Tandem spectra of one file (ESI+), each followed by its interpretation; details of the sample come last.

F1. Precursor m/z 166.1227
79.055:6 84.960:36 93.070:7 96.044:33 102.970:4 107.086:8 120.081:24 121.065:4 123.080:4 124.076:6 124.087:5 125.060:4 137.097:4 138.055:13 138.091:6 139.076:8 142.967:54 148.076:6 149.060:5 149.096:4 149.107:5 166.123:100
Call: Tentative composition C10H16NO+. RT = 105 s

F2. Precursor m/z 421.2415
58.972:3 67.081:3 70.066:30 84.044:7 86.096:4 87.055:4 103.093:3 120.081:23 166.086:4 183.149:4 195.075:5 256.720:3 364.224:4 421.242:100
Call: Low-mass fragments fit 120.081 C8H10N+, 87.055 C3H7N2O+, 86.096 C5H12N+, 84.044 C4H6NO+, 70.066 C4H8N+. Formula: undetermined. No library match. RT = 122 s

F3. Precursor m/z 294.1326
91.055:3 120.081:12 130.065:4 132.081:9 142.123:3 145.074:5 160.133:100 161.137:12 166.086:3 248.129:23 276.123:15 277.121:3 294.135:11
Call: Tentative composition C15H20NO5+. This scan alone may not settle the call. RT = 47 s

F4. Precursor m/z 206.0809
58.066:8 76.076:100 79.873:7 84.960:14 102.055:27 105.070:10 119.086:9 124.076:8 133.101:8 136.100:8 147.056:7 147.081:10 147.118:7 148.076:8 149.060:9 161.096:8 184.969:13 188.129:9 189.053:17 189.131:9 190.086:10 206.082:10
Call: Tentative composition C11H12NO3+. RT = 42 s

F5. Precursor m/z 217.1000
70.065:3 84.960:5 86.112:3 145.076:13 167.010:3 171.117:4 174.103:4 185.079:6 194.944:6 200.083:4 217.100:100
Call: Low-mass fragments fit 70.065 C4H8N+. Formula: undetermined. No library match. RT = 39 s

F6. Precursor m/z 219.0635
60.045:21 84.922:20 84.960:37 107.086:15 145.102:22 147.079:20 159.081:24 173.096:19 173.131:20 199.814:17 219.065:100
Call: Tentative composition C10H12NaO4+. Another ion of the same compound would help confirm this. RT = 125 s

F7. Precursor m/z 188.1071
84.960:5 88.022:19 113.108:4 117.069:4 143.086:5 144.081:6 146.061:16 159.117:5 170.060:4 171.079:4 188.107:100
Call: Ion C12H14NO+, likely [M+H]+ of C12H13NO; structure open. RT = 110 s

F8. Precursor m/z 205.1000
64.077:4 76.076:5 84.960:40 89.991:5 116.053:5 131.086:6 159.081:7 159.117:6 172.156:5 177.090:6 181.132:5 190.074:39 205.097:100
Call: Low-mass fragments fit 131.086 C10H11+, 76.076 C3H10NO+. Formula: undetermined. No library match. RT = 99 s

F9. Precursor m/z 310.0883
61.019:3 70.066:7[C4H8N+] 71.061:5[C3H7N2+] 77.006:5[C2H5OS+] 84.081:4[C5H10N+] 89.060:5[C4H9O2+] 103.039:5[C4H7O3+] 118.032:35[C4H8NOS+ loss of C6H12N2O3S] 141.937:3 147.059:100[C5H11N2OS+ loss of C5H9NO3S] 149.075:21[C5H13N2OS+ loss of C5H7NO3S] 162.022:71[C5H8NO3S+ loss of C5H12N2OS] 181.047:19[C5H13N2OS2+ loss of C5H7NO3] 205.047:17[C7H13N2OS2+ loss of C3H7NO3] 239.052:14[C7H15N2O3S2+ loss of C3H5NO] 268.078:5[C8H18N3O3S2+ loss of C2H2O] 310.089:53[C10H20N3O4S2+ precursor]
Call: Ion C10H20N3O4S2+, likely [M+H]+ of C10H19N3O4S2; structure open. Likely class: Carboxylic acids and derivatives. Estimated probability 0.79. RT = 141 s.
Ranked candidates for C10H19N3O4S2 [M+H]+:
  CC(=O)NC(CSSCCNC(=O)CCN)C(=O)O (in silico): 0.13
  other: 0.87

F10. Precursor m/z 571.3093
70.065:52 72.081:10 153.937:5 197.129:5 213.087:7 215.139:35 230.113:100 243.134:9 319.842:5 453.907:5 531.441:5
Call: Low-mass fragments fit 72.081 C4H10N+, 70.065 C4H8N+. Formula: undetermined. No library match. RT = 132 s

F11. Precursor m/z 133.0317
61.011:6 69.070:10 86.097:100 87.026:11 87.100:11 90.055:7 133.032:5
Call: Precursor loses CH2O2 to 87.026. Low-mass fragments fit 69.070 C5H9+. Formula: undetermined. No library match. RT = 21 s

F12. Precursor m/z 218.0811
84.960:6 91.912:5 119.086:7[C9H11+ loss of C3HNO3] 120.081:100[C8H10N+ loss of C4H2O3] 135.081:4[C9H11O+ loss of C3HNO2] 146.097:9[C10H12N+ loss of C2O3] 173.059:5[C11H9O2+ loss of CH3NO] 173.096:7 210.257:5
Call: Ion C12H12NO3+, likely [M+H]+ of C12H11NO3; structure open. Estimated probability 0.74. RT = 137 s

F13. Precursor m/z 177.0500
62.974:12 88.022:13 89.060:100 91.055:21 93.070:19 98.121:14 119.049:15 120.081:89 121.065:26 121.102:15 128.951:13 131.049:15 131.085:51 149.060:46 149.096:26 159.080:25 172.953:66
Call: Low-mass fragments fit 91.055 C7H7+. Formula: undetermined. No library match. RT = 59 s

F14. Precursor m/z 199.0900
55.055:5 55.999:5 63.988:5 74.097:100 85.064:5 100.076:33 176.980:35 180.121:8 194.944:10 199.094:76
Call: Low-mass fragments fit 100.076 C5H10NO+, 74.097 C4H12N+, 55.055 C4H7+. Formula: undetermined. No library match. RT = 46 s

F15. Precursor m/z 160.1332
55.055:4[C4H7+ loss of C4H11NO2] 56.050:2[C3H6N+ loss of C5H12O2] 58.066:2[C3H8N+ loss of C5H10O2] 59.050:5[C3H7O+ loss of C5H11NO] 60.081:8[C3H10N+ loss of C5H8O2] 70.065:7[C4H8N+ loss of C4H10O2] 72.081:5[C4H10N+ loss of C4H8O2] 82.065:2[C5H8N+ loss of C3H10O2] 83.049:1[C5H7O+ loss of C3H11NO] 84.081:19[C5H10N+ loss of C3H8O2] 98.096:4[C6H12N+ loss of C2H6O2] 100.076:3[C5H10NO+ loss of C3H8O] 101.060:14[C5H9O2+ loss of C3H9N] 102.091:12[C5H12NO+ loss of C3H6O] 113.071:4 114.055:2 114.091:2[C6H12NO+ loss of C2H6O] 116.047:24 116.070:1[C5H10NO2+ loss of C3H8] 142.086:2 142.123:19[C8H16NO+ loss of H2O] 160.133:100[C8H18NO2+ precursor]
Call: Ion formula C8H18NO2+; adduct and structure open. Estimated probability 0.99. RT = 17 s

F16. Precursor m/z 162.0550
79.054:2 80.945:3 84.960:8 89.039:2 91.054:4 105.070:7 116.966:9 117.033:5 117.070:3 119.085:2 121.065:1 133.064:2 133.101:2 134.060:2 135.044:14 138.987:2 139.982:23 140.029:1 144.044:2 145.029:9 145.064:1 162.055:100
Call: Ion formula C9H8NO2+; adduct and structure open. RT = 140 s

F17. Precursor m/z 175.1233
57.967:2 70.066:3[C4H8N+ loss of C7H7N] 91.054:3[C7H7+ loss of C4H8N2] 92.900:3 105.070:3[C8H9+ loss of C3H6N2] 119.086:5[C9H11+ loss of C2H4N2] 125.002:2 129.070:3[C10H9+ loss of CH6N2] 130.032:4 130.065:2[C9H8N+ loss of C2H7N] 132.081:4[C9H10N+ loss of C2H5N] 133.065:3 133.102:3[C10H13+ loss of CH2N2] 145.076:2[C9H9N2+ loss of C2H6] 146.084:4[C9H10N2+•] 147.081:5 151.938:10 157.101:4 175.123:100[C11H15N2+ precursor]
Call: Tentative composition C11H15N2+. The call may need more than this one scan. Estimated probability 0.51. RT = 132 s

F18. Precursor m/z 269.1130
60.045:50[C2H6NO+] 70.065:28[C4H8N+ loss of C8H9NO5] 83.049:3 84.081:10[C5H10N+ loss of C7H7NO5] 87.055:5[C3H7N2O+ loss of C9H10O4] 96.045:8[C5H6NO+ loss of C7H11NO4] 110.071:100 116.071:7[C5H10NO2+ loss of C7H7NO3] 123.044:6[C7H7O2+ loss of C5H10N2O3] 127.087:36[C6H11N2O+ loss of C6H6O4] 136.076:56[C8H10NO+ loss of C4H7NO4] 155.082:15[C7H11N2O2+ loss of C5H6O3] 156.077:12 165.055:45[C9H9O3+ loss of C3H8N2O2] 169.097:6[C8H13N2O2+ loss of C4H4O3] 182.081:79[C9H12NO3+ loss of C3H5NO2] 211.108:16[C10H15N2O3+ loss of C2H2O2] 223.109:31[C11H15N2O3+ loss of CH2O2] 223.156:9 251.103:19[C12H15N2O4+ loss of H2O] 251.147:8 269.113:50[C12H17N2O5+ precursor]
Call: Tentatively Ser-Tyr, NC(CO)C(=O)NC(Cc1ccc(O)cc1)C(=O)O or a related isomer (C12H16N2O5, [M+H]+). Likely class: Carboxylic acids and derivatives. Estimated probability 0.54. RT = 25 s.
Ranked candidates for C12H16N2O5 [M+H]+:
  Ser-Tyr, NC(CO)C(=O)NC(Cc1ccc(O)cc1)C(=O)O: 0.54
  other: 0.46

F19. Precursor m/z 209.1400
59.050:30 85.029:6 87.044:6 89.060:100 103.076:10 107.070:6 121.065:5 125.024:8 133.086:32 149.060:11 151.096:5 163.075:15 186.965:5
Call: Low-mass fragments fit 133.086 C6H13O3+, 107.070 C4H11O3+, 103.076 C5H11O2+, 89.060 C4H9O2+, 59.050 C3H7O+. Formula: undetermined. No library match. RT = 144 s

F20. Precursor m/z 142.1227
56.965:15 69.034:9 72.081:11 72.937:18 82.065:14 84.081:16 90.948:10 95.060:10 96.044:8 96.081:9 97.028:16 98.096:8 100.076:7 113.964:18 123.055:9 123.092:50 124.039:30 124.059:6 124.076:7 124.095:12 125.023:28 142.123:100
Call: Tentative composition C8H16NO+. RT = 21 s

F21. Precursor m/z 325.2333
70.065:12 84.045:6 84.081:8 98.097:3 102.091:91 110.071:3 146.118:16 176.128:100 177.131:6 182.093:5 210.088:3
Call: Low-mass fragments fit 146.118 C7H16NO2+, 102.091 C5H12NO+, 84.081 C5H10N+, 84.045 C4H6NO+, 70.065 C4H8N+. Tentative formulas, best first: C14H33N2O6+ (score 0.08, explains 80%). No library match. RT = 31 s

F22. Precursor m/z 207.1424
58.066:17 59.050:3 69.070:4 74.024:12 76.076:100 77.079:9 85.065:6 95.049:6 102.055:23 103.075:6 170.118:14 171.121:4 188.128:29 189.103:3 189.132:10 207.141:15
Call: Likely Dexpanthenol, CC(C)(CO)C(O)C(=O)NCCCO (C9H19NO4, [M+H]+). Likely class: Fatty Acyls. What was isolated is the M+1 isotope of that ion. Estimated probability 0.79. RT = 37 s

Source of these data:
Species: Homo sapiens
Instrument: Q Exactive
Run details: material: saliva; extract: 80% methanol; time: 12:00 h
Data set: SEED - Saliva Dataset
Accession: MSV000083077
